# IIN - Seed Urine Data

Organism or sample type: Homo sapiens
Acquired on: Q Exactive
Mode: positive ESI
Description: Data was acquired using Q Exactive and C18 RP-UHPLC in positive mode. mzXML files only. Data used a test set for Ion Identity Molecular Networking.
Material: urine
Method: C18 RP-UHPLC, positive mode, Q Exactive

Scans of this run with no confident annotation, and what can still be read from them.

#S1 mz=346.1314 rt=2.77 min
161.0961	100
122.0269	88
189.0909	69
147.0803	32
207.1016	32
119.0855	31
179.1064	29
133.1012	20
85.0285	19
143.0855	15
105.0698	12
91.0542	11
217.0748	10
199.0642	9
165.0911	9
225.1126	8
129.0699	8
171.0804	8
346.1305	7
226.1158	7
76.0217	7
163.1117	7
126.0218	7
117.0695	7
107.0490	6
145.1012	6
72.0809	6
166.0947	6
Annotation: Ion C15H24NO6S+, likely [M+H]+ of C15H23NO6S; structure open.
Peaks:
  72.0809 = C4H10N+
  76.0217 = C2H6NS+
  85.0285 = C4H5O2+
  91.0542 = C7H7+
  105.0698 = C8H9+
  107.0490 = C7H7O+
  117.0695 = C9H9+
  119.0855 = C9H11+
  122.0269 = C3H8NO2S+
  126.0218 = C2H8NO3S+
  129.0699 = C10H9+
  133.1012 = C10H13+
  143.0855 = C11H11+
  145.1012 = C11H13+
  147.0803 = C10H11O+ (C5H13NO5S lost)
  161.0961 = C11H13O+ (C4H11NO5S lost)
  163.1117 = C11H15O+ (C4H9NO5S lost)
  165.0911 = C10H13O2+ (C5H11NO4S lost)
  171.0804 = C12H11O+ (C3H13NO5S lost)
  179.1064 = C11H15O2+ (C4H9NO4S lost)
  189.0909 = C12H13O2+ (C3H11NO4S lost)
  199.0642 = C6H15O5S+ (C9H9NO lost)
  207.1016 = C12H15O3+ (C3H9NO3S lost)
  225.1126 = C12H17O4+ (C3H7NO2S lost)
  346.1305 = C15H24NO6S+ (precursor)

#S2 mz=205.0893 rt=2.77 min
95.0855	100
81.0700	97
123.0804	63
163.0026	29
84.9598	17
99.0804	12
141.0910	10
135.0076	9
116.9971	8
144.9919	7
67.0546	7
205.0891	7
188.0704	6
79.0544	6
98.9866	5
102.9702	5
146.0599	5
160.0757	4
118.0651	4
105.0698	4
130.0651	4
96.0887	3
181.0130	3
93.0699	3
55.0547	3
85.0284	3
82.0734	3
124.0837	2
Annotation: Best ion formula, uncertain: C9H17O3S+.
Peaks:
  67.0546 = C5H7+ (C4H10O3S lost)
  79.0544 = C6H7+ (C3H10O3S lost)
  81.0700 = C6H9+ (C3H8O3S lost)
  95.0855 = C7H11+ (C2H6O3S lost)
  99.0804 = C6H11O+ (C3H6O2S lost)
  123.0804 = C8H11O+ (CH6O2S lost)
  141.0910 = C8H13O2+ (CH4OS lost)
  205.0891 = C9H17O3S+ (precursor)

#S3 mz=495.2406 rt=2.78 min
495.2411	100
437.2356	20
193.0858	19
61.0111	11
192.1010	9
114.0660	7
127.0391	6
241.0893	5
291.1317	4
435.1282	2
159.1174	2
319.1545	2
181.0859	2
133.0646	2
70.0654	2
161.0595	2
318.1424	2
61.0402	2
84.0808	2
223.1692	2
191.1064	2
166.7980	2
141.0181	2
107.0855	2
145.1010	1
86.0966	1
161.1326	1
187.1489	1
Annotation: Fragments with one fitting formula: 161.1326 C12H17+, 159.1174 C12H15+, 145.1010 C11H13+, 127.0391 C6H7O3+, 114.0660 C4H8N3O+, 107.0855 C8H11+, 86.0966 C5H12N+, 84.0808 C5H10N+, 70.0654 C4H8N+.

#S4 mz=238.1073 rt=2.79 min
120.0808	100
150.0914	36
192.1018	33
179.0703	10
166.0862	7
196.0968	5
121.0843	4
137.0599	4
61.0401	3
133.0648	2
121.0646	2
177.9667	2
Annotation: Ion C12H16NO4+, likely [M+H]+ of C12H15NO4; structure open. Class: Carboxylic acids and derivatives.
Peaks:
  120.0808 = C8H10N+ (C4H6O4 lost)
  150.0914 = C9H12NO+ (C3H4O3 lost)
  166.0862 = C9H12NO2+ (C3H4O2 lost)
  179.0703 = C10H11O3+ (C2H5NO lost)
  192.1018 = C11H14NO2+ (CH2O2 lost)
  196.0968 = C10H14NO3+ (C2H2O lost)
Possible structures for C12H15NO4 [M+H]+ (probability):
  N-lactoyl-phenylalanine, CC(O)C(=O)NC(Cc1ccccc1)C(=O)O 21%
  not listed 79%

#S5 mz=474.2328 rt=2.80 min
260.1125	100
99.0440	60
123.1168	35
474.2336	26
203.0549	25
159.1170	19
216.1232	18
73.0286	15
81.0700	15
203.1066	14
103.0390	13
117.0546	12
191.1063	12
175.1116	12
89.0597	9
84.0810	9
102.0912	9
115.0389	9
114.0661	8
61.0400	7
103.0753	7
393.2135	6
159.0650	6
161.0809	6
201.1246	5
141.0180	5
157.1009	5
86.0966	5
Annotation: Ranked ion formulas (unconfirmed): C22H36NO10+ (score 0.89, explains 93%). If C22H36NO10+: fragment formulas: 260.1125 C11H18NO6+, 216.1232 C10H18NO4+, 203.1066 C13H15O2+, 203.0549 C8H11O6+, 191.1063 C12H15O2+, 175.1116 C12H15O+, 161.0809 C7H13O4+, 159.1170 C12H15+, 159.0650 C7H11O4+, 157.1009 C12H13+, 141.0180 C6H5O4+, 123.1168 C9H15+, 117.0546 C5H9O3+, 115.0389 C5H7O3+, 103.0753 C5H11O2+, 103.0390 C4H7O3+, 99.0440 C5H7O2+, 89.0597 C4H9O2+, 81.0700 C6H9+, 73.0286 C3H5O2+.

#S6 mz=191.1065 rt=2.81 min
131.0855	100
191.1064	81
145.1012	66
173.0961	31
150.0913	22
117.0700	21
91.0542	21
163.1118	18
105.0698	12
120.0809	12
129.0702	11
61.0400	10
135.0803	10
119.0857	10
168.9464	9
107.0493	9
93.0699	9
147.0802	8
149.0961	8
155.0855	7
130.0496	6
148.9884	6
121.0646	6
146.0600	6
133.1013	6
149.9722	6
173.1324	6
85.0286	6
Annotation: Ranked ion formulas (unconfirmed): C12H15O2+ (score 0.96, explains 79%). If C12H15O2+: fragments: 173.0961 C12H13O+, 163.1118 C11H15O+, 155.0855 C12H11+, 149.0961 C10H13O+, 147.0802 C10H11O+, 145.1012 C11H13+, 135.0803 C9H11O+, 133.1013 C10H13+, 131.0855 C10H11+, 129.0702 C10H9+, 121.0646 C8H9O+, 119.0857 C9H11+, 117.0700 C9H9+, 107.0493 C7H7O+, 105.0698 C8H9+, 93.0699 C7H9+, 91.0542 C7H7+, 85.0286 C4H5O2+. Precursor loses H2O to 173.0961, CO to 163.1118, CH2O2 to 145.1012, C2H4O2 to 131.0855.

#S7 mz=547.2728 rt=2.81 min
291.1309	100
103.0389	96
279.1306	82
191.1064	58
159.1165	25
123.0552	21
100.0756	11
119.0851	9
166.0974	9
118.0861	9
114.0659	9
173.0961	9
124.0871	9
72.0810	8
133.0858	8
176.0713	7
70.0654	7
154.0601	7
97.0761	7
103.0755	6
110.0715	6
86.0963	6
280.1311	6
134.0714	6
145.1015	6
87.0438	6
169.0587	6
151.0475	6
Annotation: Best ion formula, uncertain: C22H39N6O10+. This spectrum alone may not be enough to confirm it.
Peaks:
  70.0654 = C4H8N+
  72.0810 = C4H10N+
  86.0963 = C5H12N+
  87.0438 = C4H7O2+
  97.0761 = C5H9N2+
  100.0756 = C5H10NO+
  103.0389 = C4H7O3+
  103.0755 = C5H11O2+
  110.0715 = C5H8N3+
  114.0659 = C4H8N3O+
  118.0861 = C5H12NO2+
  119.0851 = C9H11+
  123.0552 = C6H7N2O+
  124.0871 = C6H10N3+
  133.0858 = C6H13O3+
  134.0714 = C7H8N3+
  145.1015 = C11H13+
  154.0601 = C6H8N3O2+
  159.1165 = C12H15+
  166.0974 = C8H12N3O+
  173.0961 = C12H13O+
  176.0713 = C10H10NO2+
  191.1064 = C12H15O2+
  279.1306 = C9H19N4O6+

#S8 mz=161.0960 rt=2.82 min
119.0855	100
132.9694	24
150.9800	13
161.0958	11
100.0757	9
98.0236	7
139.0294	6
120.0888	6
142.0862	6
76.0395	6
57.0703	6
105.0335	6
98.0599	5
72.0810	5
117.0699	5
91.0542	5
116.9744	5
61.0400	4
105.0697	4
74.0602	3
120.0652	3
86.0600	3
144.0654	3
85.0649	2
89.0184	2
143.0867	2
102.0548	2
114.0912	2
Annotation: Ion C11H13O+, likely [M+H]+ of C11H12O; structure open.
Peaks:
  57.0703 = C4H9+ (C7H4O lost)
  91.0542 = C7H7+ (C4H6O lost)
  105.0335 = C7H5O+ (C4H8 lost)
  117.0699 = C9H9+ (C2H4O lost)
  119.0855 = C9H11+ (C2H2O lost)
  161.0958 = C11H13O+ (precursor)

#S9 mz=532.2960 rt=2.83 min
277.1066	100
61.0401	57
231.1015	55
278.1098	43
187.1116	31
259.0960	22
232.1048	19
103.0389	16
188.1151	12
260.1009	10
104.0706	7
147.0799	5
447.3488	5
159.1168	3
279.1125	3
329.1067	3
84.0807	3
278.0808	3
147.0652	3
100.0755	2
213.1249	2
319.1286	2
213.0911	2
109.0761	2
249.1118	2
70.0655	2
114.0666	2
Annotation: Ion C22H46NO13+, likely [M+NH4]+ of C22H42O13; structure open. Class: Carboxylic acids and derivatives. This scan alone may not settle the call.
Peaks:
  103.0389 = C4H7O3+
  147.0799 = C10H11O+
  187.1116 = C13H15O+
  231.1015 = C14H15O3+
  259.0960 = C15H15O4+
  277.1066 = C15H17O5+
Possible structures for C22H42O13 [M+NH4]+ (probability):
  COC(=O)CCOCCOCCOCCOCCOCCOCCOCCOCCOCC(=O)O 17%
  O=CCOCCOCCOCCOCCOCCOCCOCCOCCOCCOCC(=O)O 15%
  COC(=O)COCCOCCOCCOCCOCCOCCOCCOCCOCC(=O)OC 5%
  CC(=O)OCCOCCOCCOCCOCCOCCOCCOCCOCCOCC(=O)O 5%
  not listed 58%

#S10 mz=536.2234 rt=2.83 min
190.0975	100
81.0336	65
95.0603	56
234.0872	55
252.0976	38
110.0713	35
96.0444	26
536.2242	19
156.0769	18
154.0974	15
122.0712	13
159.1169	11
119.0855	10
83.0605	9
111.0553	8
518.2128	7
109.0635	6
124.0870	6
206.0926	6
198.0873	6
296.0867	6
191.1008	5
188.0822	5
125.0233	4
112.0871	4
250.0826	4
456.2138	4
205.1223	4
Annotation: Best ion formula, uncertain: C25H34N3O10+.
Peaks:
  81.0336 = C5H5O+
  83.0605 = C4H7N2+
  95.0603 = C5H7N2+
  96.0444 = C5H6NO+
  110.0713 = C5H8N3+
  111.0553 = C5H7N2O+
  112.0871 = C5H10N3+
  119.0855 = C9H11+
  122.0712 = C6H8N3+
  124.0870 = C6H10N3+
  125.0233 = C6H5O3+
  154.0974 = C7H12N3O+
  156.0769 = C6H10N3O2+
  159.1169 = C12H15+
  188.0822 = C10H10N3O+
  190.0975 = C10H12N3O+
  198.0873 = C8H12N3O3+
  206.0926 = C10H12N3O2+
  234.0872 = C11H12N3O3+
  252.0976 = C11H14N3O4+
  296.0867 = C12H14N3O6+
  518.2128 = C25H32N3O9+ (H2O lost)
  536.2242 = C25H34N3O10+ (precursor)

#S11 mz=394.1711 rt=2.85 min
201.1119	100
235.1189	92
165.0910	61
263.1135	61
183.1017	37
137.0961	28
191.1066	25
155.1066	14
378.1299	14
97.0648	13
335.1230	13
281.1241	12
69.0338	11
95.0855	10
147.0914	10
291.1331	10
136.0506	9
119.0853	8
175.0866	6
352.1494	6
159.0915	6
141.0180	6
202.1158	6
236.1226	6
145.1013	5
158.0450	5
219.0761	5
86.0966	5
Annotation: Ion C16H28NO10+, likely [M+NH4]+ of C16H24O10; structure open. This scan alone may not settle the call.
Peaks:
  69.0338 = C4H5O+
  95.0855 = C7H11+
  97.0648 = C6H9O+
  119.0853 = C9H11+
  137.0961 = C9H13O+
  141.0180 = C6H5O4+
  145.1013 = C11H13+
  155.1066 = C9H15O2+
  158.0450 = C6H8NO4+
  165.0910 = C10H13O2+
  183.1017 = C10H15O3+
  191.1066 = C12H15O2+
  201.1119 = C10H17O4+ (C6H11NO6 lost)
  263.1135 = C11H19O7+ (C5H9NO3 lost)
  281.1241 = C11H21O8+ (C5H7NO2 lost)

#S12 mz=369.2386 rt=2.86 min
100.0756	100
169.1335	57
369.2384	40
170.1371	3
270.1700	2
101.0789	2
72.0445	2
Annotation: Best ion formula, uncertain: C19H33N2O5+.
Peaks:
  100.0756 = C5H10NO+
  169.1335 = C9H17N2O+
  369.2384 = C19H33N2O5+ (precursor)

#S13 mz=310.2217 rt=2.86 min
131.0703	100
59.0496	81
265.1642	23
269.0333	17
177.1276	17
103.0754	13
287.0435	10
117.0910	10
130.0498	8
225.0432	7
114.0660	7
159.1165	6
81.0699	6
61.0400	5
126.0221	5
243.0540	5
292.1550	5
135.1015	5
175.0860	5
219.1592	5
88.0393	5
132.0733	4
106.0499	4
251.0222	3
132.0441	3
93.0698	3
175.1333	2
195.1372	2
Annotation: Ion C14H32NO6+, likely [M+NH4]+ of C14H28O6; structure open. This scan alone may not settle the call.
Peaks:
  59.0496 = C3H7O+
  81.0699 = C6H9+
  103.0754 = C5H11O2+
  117.0910 = C6H13O2+ (C8H19NO4 lost)
  131.0703 = C6H11O3+ (C8H21NO3 lost)
  135.1015 = C6H15O3+ (C8H17NO3 lost)
  159.1165 = C12H15+ (C2H17NO6 lost)
  177.1276 = C12H17O+ (C2H15NO5 lost)
  219.1592 = C11H23O4+ (C3H9NO2 lost)
  265.1642 = C12H25O6+ (C2H7N lost)

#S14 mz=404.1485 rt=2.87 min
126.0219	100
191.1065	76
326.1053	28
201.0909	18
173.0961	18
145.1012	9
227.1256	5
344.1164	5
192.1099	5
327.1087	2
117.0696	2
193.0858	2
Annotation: Ranked ion formulas (unconfirmed): C16H26N3O7S+ (score 0.41, explains 100%). Fragments with one fitting formula: 145.1012 C11H13+.

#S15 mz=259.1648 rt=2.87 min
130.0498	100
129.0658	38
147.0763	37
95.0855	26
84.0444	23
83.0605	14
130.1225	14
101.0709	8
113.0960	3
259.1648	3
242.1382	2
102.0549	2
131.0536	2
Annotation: Tentatively 4-methylhexanoylglutamine, CCC(C)CCC(=O)NC(CCC(N)=O)C(=O)O or a related isomer (C12H22N2O4, [M+H]+). Class: Carboxylic acids and derivatives.
Peaks:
  83.0605 = C4H7N2+ (C8H16O4 lost)
  84.0444 = C4H6NO+ (C8H17NO3 lost)
  95.0855 = C7H11+ (C5H12N2O4 lost)
  101.0709 = C4H9N2O+ (C8H14O3 lost)
  129.0658 = C5H9N2O2+ (C7H14O2 lost)
  130.0498 = C5H8NO3+ (C7H15NO lost)
  130.1225 = C7H16NO+ (C5H7NO3 lost)
  147.0763 = C5H11N2O3+ (C7H12O lost)
  259.1648 = C12H23N2O4+ (precursor)
Possible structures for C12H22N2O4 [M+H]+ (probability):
  Gln-C7:0, CCCCCCC(=O)NC(CCC(N)=O)C(=O)O 30%
  4-methylhexanoylglutamine, CCC(C)CCC(=O)NC(CCC(N)=O)C(=O)O 14%
  CC(C)CCCC(=O)NC(CCC(N)=O)C(=O)O (in silico) 4%
  not listed 52%
